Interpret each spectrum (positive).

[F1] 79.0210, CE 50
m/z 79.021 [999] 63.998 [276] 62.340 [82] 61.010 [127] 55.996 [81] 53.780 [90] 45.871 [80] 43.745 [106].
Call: Mass differences fit H2O to 61.010. The ion is C2H7OS+. Elutes at 347 s.

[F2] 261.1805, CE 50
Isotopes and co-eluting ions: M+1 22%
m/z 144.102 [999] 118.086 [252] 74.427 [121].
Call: Fragment formulas: 144.102 C7H14NO2+, 118.086 C5H12NO2+. The ion is C12H25N2O4+. Elutes at 347 s.

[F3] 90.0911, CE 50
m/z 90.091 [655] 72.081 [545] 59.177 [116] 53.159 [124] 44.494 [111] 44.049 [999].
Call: Mass differences fit H2O to 72.081, C2H6O to 44.049. Peaks explained: 72.081 C4H10N+, 44.049 C2H6N+. C4H12NO+; most likely C4H11NO as [M+H]+. No structure assigned. Likely class: Organonitrogen compounds. The spectrum may be mixed. Elutes at 347 s.
Ranked candidates for C4H11NO [M+H]+: 2-(ethylamino)ethanol, CCNCCO: 0.27; Dimethylethanolamine, CN(C)CCO: 0.25; 3-(methylamino)propan-1-ol, CNCCCO: 0.05; other: 0.43

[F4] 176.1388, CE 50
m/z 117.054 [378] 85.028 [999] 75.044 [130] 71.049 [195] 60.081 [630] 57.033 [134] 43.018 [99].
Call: Fragments: 85.028 C4H5O2+, 71.049 C4H7O+, 60.081 C3H10N+, 57.033 C3H5O+. Tentative composition C7H18N3O2+. The spectrum may be mixed. Elutes at 348 s.
Ranked candidates for C7H18N3O2 [M]+: C[N+](C)(C)CC(O)CC(=O)NN (in silico): 0.14; other: 0.86

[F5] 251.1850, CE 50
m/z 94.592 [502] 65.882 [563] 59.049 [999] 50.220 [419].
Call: The ion is C12H27O5+. A better scan would help confirm this. Some main peaks are unassigned, so the spectrum may be mixed. Elutes at 348 s.

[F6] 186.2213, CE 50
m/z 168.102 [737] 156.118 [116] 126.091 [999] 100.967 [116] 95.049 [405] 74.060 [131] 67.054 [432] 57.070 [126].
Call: Tentative composition C12H28N+. A better scan would help confirm this. The spectrum may be mixed. Elutes at 348 s.

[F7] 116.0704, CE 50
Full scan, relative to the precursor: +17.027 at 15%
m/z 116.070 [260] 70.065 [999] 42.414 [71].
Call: Mass differences fit CH2O2 to 70.065. [M+H]+ of C5H9NO2, probably Proline, O=C(O)C1CCCN1. Likely class: Carboxylic acids and derivatives. A better scan would help confirm this. Elutes at 348 s.
Ranked candidates for C5H9NO2 [M+H]+: Proline, O=C(O)C1CCCN1: 0.84; other: 0.16

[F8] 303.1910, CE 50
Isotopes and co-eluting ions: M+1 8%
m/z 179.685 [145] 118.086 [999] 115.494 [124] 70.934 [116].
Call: The ion is C14H27N2O5+. A better scan would help confirm this. Elutes at 349 s.

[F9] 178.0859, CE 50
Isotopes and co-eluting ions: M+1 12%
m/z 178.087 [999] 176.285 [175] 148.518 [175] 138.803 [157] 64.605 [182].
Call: Tentative composition C10H12NO2+. A better scan would help confirm this. Elutes at 349 s.

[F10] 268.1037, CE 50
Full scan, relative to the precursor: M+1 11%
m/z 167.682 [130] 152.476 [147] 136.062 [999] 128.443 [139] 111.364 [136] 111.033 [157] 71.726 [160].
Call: Mass differences fit C5H8O4 to 136.062. The ion is C10H14N5O4+. A better scan would help confirm this. Elutes at 349 s.
Ranked candidates for C10H13N5O4 [M+H]+: 2-(hydroxymethyl)-5-(2-imino-1H-purin-9-yl)oxolane-3,4-diol, N=c1nc2c(c[nH]1)ncn2C1OC(CO)C(O)C1O: 0.20; 2-(6-aminopurin-9-yl)oxane-3,4,5-triol, Nc1ncnc2c1ncn2C1OCC(O)C(O)C1O: 0.06; Adenosine, Nc1ncnc2c1ncn2C1OC(CO)C(O)C1O: 0.05; other: 0.69

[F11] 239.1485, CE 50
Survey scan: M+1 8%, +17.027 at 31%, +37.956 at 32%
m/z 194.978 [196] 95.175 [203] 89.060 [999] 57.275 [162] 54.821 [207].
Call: Tentatively pentaethylene glycol, OCCOCCOCCOCCOCCO (C10H22O6, [M+H]+). A better scan would help confirm this. Elutes at 350 s.
Ranked candidates for C10H22O6 [M+H]+: pentaethylene glycol, OCCOCCOCCOCCOCCO: 0.56; other: 0.44

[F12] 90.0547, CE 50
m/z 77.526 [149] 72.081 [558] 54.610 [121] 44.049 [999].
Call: Mass differences fit CH2O2 to 44.049. Tentatively Alanine, CC(N)C(=O)O (C3H7NO2, [M+H]+). Likely class: Carboxylic acids and derivatives. Elutes at 350 s.
Ranked candidates for C3H7NO2 [M+H]+: Alanine, CC(N)C(=O)O: 0.50; Sarcosine, CNCC(=O)O: 0.13; other: 0.37

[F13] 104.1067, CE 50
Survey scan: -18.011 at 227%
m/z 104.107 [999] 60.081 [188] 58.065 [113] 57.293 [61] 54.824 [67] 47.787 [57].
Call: Mass differences fit C2H6O to 58.065. Assigned ions: 60.081 C3H10N+, 58.065 C3H8N+. C5H14NO, seen as [M]+; assigned to Choline, C[N+](C)(C)CCO. Likely class: Organonitrogen compounds. Elutes at 350 s.
Ranked candidates for C5H14NO [M]+: Choline, C[N+](C)(C)CCO: 0.93; other: 0.07

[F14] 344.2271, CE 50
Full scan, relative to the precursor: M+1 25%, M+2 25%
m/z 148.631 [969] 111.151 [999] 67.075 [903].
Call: Tentative composition C14H34NO8+. A better scan would help confirm this. Some main peaks are unassigned, so the spectrum may be mixed. Elutes at 350 s.

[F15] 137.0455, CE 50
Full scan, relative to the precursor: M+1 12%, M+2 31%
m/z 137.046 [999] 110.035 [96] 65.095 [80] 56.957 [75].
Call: Mass differences fit HCN to 110.035. Tentative composition C5H5N4O+. Elutes at 350 s.

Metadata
Organism: Homo sapiens (uninfected)
Mass spectrometer: Thermo Orbitrap Exploris 240
Time: 8 h
Material: red blood cells
Treatment: vehicle (DMSO)
Health: uninfected
Run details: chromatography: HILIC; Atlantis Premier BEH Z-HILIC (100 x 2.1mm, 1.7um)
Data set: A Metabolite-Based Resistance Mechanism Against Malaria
